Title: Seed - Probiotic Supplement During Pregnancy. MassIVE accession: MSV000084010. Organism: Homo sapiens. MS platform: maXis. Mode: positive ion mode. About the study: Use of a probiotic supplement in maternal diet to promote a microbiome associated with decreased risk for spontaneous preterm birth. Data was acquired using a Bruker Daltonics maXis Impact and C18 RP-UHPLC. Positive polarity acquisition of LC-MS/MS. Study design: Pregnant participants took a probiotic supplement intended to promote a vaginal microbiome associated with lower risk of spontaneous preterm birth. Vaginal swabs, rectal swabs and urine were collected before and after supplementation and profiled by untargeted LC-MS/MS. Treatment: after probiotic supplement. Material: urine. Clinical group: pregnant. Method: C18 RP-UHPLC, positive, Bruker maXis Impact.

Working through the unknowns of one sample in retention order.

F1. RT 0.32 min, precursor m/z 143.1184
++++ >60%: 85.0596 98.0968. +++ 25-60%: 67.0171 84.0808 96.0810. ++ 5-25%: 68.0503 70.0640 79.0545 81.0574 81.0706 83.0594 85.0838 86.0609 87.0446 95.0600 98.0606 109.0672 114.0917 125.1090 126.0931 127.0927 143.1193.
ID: Composition C7H15N2O+; not identified further.
Assigned peaks: 143.1193 C7H15N2O+ (precursor) | 114.0917 C6H12NO+ (loss of CH3N) | 98.0968 C6H12N+ (loss of CH3NO) | 98.0606 C5H8NO+ (loss of C2H7N) | 96.0810 C6H10N+ (loss of CH5NO) | 95.0600 C5H7N2+ (loss of C2H8O) | 84.0808 C5H10N+ (loss of C2H5NO) | 81.0706 C6H9+ (loss of CH6N2O) | 79.0545 C6H7+ (loss of CH8N2O) | 68.0503 C4H6N+ (loss of C3H9NO) | 67.0171 C4H3O+ (loss of C3H12N2)

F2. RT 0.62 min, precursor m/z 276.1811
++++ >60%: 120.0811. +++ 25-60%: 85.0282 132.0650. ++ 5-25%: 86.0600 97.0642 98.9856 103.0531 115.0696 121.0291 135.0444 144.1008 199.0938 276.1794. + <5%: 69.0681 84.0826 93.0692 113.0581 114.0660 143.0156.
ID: Probably CAR 6:0;O, C13H25NO5, as [M+H]+.
Assigned peaks: 276.1794 C13H26NO5+ (precursor) | 135.0444 C8H7O2+ | 132.0650 C5H10NO3+ | 121.0291 C7H5O2+ | 120.0811 C8H10N+ | 97.0642 C6H9O+ | 93.0692 C7H9+ | 86.0600 C4H8NO+ | 85.0282 C4H5O2+

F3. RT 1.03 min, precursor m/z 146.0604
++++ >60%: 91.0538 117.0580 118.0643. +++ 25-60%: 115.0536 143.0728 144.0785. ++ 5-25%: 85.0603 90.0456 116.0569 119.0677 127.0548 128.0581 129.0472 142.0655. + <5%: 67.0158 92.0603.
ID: Composition C9H8NO+; not identified further. Possibly formed in the source.

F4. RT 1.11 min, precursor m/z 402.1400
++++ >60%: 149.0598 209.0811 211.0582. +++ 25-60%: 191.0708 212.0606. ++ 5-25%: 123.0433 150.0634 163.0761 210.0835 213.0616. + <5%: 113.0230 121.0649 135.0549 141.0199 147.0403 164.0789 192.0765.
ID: Ion C17H24NO10+, likely [M+NH4]+ of C17H20O10; structure open. This scan alone may not settle the call.
Assigned peaks: 209.0811 C11H13O4+ | 191.0708 C11H11O3+ | 163.0761 C10H11O2+ | 149.0598 C9H9O2+
Candidates for C17H20O10 [M+NH4]+, with the chance of each: 14% O=C1CCC(Cc2ccc(O)c(OC3OC(C(=O)O)C(O)C(O)C3O)c2)O1 | 8% O=C1CCC(Cc2ccc(OC3OC(C(=O)O)C(O)C(O)C3O)c(O)c2)O1 | 78% something else

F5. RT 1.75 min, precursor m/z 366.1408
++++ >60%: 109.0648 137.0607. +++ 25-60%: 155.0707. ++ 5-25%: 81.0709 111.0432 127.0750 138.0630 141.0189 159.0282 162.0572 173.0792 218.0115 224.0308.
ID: Ion C14H24NO10+, likely [M+NH4]+ of C14H20O10; structure open.
Assigned peaks: 159.0282 C6H7O5+ | 155.0707 C8H11O3+ | 141.0189 C6H5O4+ | 137.0607 C8H9O2+ | 127.0750 C7H11O2+ | 109.0648 C7H9O+ | 81.0709 C6H9+

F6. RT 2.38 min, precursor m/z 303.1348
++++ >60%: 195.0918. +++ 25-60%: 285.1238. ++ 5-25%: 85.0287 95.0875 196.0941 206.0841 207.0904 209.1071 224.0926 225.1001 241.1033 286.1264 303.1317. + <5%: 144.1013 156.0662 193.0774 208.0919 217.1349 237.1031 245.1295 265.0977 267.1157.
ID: [M+H]+ of C16H18N2O4; best candidate, uncertain: Aspergillspin B, OCC(O)C(O)CC(O)c1nccc2c1[nH]c1ccccc12. Class: Harmala alkaloids.
Assigned peaks: 303.1317 C16H19N2O4+ (precursor) | 285.1238 C16H17N2O3+ (loss of H2O) | 224.0926 C11H14NO4+ (loss of C5H5N) | 209.1071 C14H13N2+ (loss of C2H6O4) | 207.0904 C11H13NO3+• | 195.0918 C13H11N2+ | 156.0662 C7H10NO3+ | 85.0287 C4H5O2+
Candidates for C16H18N2O4 [M+H]+, with the chance of each: 60% Aspergillspin B, OCC(O)C(O)CC(O)c1nccc2c1[nH]c1ccccc12 | 40% something else

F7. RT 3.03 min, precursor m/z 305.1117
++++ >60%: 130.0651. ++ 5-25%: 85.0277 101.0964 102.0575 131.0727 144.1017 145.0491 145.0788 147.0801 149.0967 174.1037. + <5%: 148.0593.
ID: Ion C13H18N2NaO5+, likely [M+Na]+ of C13H18N2O5; structure open. Class: Carboxylic acids and derivatives. Another ion of the same compound would help confirm this.
Assigned peaks: 149.0967 C10H13O+ | 147.0801 C10H11O+ | 145.0491 C6H9O4+ | 144.1017 C7H14NO2+ | 130.0651 C9H8N+ | 101.0964 C6H13O+ | 85.0277 C4H5O2+

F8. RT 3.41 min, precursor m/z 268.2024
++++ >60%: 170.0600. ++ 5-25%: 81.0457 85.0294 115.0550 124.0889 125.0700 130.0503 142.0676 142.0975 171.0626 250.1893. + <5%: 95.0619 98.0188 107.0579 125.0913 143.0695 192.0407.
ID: By mass alone: 142.0975 C6H12N3O+. No confident formula. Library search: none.

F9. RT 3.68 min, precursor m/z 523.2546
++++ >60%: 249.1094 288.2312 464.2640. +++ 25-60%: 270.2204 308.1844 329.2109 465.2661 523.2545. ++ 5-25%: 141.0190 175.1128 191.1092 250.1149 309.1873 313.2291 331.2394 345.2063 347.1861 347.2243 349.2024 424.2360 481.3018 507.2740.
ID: No confident formula. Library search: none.

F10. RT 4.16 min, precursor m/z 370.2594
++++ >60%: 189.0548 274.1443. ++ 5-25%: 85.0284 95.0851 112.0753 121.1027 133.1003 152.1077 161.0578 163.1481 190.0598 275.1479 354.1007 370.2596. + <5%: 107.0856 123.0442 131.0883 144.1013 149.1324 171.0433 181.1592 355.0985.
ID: Ion formula probably C20H36NO5+. Some main peaks are unassigned, so the spectrum may be mixed.

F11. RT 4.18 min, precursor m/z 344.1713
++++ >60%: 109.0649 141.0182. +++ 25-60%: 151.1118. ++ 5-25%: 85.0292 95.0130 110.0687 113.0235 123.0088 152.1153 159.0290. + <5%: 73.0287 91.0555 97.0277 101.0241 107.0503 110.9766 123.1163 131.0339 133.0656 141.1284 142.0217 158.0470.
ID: Tentatively Cc1ccc(C(C)C)c(OC2OC(C(=O)O)C(O)C(O)C2O)c1 or a related isomer (C16H22O7, [M+NH4]+). Class: Organooxygen compounds.
Assigned peaks: 159.0290 C6H7O5+ | 151.1118 C10H15O+ | 141.0182 C6H5O4+ | 131.0339 C5H7O4+ | 123.1163 C9H15+ | 113.0235 C5H5O3+ | 109.0649 C7H9O+ | 107.0503 C7H7O+ | 95.0130 C5H3O2+ | 85.0292 C4H5O2+
Candidates for C16H22O7 [M+NH4]+, with the chance of each: 15% Cc1ccc(C(C)C)c(OC2OC(C(=O)O)C(O)C(O)C2O)c1 | 85% something else

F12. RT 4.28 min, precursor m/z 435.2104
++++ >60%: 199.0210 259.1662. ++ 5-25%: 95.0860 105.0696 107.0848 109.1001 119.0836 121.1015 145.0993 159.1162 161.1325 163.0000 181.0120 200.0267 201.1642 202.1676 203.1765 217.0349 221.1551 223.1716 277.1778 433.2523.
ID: By mass alone: 161.1325 C12H17+, 121.1015 C9H13+, 105.0696 C8H9+, 95.0860 C7H11+. No confident formula. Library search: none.

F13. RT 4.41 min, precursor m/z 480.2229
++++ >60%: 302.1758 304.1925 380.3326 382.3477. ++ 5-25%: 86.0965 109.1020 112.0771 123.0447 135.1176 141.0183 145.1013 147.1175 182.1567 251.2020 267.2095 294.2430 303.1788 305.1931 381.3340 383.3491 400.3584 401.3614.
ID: Ion formula probably C24H34NO9+. This scan alone may not settle the call. Some main peaks are unassigned, so the spectrum may be mixed.

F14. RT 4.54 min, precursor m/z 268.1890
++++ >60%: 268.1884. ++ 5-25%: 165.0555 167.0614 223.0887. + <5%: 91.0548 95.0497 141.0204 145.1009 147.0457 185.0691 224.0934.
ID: Composition C13H27NNaO3+; not identified further. Another ion of the same compound would help confirm this.

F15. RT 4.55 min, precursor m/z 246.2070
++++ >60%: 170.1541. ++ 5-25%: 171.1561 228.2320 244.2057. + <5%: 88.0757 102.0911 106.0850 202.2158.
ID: Ion C13H28NO3+, likely [M+H]+ of C13H27NO3; structure open.
Assigned peaks: 170.1541 C10H20NO+ (loss of C3H8O2)
